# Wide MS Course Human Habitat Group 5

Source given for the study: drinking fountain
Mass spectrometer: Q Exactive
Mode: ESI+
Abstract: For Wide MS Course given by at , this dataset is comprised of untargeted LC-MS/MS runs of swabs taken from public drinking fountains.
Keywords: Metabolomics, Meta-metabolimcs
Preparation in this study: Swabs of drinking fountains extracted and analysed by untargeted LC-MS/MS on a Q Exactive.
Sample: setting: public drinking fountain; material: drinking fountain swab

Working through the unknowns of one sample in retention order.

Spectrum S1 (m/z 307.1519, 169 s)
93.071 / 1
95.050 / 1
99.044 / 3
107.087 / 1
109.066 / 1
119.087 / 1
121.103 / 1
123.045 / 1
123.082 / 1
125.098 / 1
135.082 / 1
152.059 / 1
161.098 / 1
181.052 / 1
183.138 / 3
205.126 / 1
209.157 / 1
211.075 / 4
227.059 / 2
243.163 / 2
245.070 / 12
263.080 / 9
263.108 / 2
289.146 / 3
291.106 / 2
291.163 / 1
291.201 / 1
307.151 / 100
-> Tentative composition C15H24NaO5+. A better scan would help confirm this.

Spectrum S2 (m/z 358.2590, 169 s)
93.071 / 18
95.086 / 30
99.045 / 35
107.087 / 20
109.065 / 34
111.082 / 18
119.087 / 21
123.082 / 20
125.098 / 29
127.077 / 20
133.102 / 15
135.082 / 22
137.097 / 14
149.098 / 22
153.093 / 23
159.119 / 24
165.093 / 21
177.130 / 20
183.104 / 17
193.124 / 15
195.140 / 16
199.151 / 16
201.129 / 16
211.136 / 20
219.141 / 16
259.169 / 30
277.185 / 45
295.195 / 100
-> Tentative composition C19H36NO5+. A better scan would help confirm this. Some main peaks are unassigned, so the spectrum may be mixed.

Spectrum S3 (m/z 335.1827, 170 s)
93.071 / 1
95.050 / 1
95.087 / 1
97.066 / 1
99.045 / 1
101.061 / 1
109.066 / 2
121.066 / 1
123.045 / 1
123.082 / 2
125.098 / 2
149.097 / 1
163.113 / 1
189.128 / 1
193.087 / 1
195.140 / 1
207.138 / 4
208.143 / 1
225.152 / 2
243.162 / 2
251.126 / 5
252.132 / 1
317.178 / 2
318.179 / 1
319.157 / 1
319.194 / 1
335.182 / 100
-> Tentative composition C17H28NaO5+. A better scan would help confirm this.
